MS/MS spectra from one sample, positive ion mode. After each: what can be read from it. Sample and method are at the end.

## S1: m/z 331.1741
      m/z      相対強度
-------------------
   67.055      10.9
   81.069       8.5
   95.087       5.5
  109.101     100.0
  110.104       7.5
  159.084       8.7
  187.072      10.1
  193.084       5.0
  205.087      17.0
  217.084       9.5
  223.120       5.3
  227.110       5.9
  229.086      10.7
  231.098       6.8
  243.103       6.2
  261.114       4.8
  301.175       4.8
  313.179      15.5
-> Best ion formula, uncertain: C16H27O7+. The call may need more than this one scan. Retention 14.1 min.
Peaks:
  67.055 C5H7+
  81.069 C6H9+
  95.087 C7H11+
  109.101 C8H13+
  217.084 C13H13O3+
  227.110 C8H19O7+
  229.086 C14H13O3+
  243.103 C15H15O3+
  261.114 C15H17O4+

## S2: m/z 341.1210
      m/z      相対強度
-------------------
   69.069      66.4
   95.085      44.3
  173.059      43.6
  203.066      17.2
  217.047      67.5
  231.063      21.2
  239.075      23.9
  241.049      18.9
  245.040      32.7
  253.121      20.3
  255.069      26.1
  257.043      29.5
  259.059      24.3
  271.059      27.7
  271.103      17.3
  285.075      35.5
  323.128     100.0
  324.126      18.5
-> Best ion formula, uncertain: C16H21O8+. The call may need more than this one scan. Retention 14.1 min.

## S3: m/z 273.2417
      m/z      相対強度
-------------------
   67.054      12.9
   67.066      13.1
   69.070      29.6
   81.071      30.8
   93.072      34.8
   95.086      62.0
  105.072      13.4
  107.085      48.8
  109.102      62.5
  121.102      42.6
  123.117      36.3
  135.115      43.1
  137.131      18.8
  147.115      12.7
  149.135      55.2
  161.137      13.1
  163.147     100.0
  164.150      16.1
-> Best ion formula, uncertain: C16H33O3+. Retention 16.1 min.
Peaks:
  67.054 C5H7+
  69.070 C5H9+
  81.071 C6H9+
  93.072 C7H9+
  95.086 C7H11+
  107.085 C8H11+
  109.102 C8H13+
  121.102 C9H13+
  123.117 C9H15+
  135.115 C10H15+
  137.131 C10H17+
  147.115 C11H15+

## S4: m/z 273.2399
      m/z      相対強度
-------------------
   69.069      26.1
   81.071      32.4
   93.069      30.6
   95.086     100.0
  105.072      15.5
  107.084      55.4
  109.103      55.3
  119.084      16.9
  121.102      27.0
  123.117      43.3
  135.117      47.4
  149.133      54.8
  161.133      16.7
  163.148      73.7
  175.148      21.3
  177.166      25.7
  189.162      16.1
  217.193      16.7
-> Best ion formula, uncertain: C16H33O3+. Retention 16.1 min.
Peaks:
  69.069 C5H9+
  81.071 C6H9+
  93.069 C7H9+
  95.086 C7H11+
  107.084 C8H11+
  119.084 C9H11+
  121.102 C9H13+
  123.117 C9H15+
  135.117 C10H15+
  149.133 C11H17+
  175.148 C13H19+
  177.166 C13H21+
  189.162 C14H21+

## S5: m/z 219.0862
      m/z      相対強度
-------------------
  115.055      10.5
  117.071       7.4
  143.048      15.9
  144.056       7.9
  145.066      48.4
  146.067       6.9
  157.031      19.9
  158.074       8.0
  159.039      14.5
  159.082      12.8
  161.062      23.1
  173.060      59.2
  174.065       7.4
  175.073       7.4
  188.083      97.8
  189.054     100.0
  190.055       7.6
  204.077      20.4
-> Probably not a sample metabolite as such: calcium adduct ion, CaC6H17N3O3+. Retention 12.4 min.

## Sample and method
Organism or sample type: Eremophila caerulea
Mass spectrometer: micrOTOF-Q II
Study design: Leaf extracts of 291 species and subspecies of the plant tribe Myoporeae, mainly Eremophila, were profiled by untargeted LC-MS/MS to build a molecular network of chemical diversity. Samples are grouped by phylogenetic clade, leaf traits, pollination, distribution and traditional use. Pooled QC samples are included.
Setting: eremean
Material: leaf extract
Phylogenetic clade: h3
Dataset: Plant tribe Myoporeae: 291 species and subspecies
Repository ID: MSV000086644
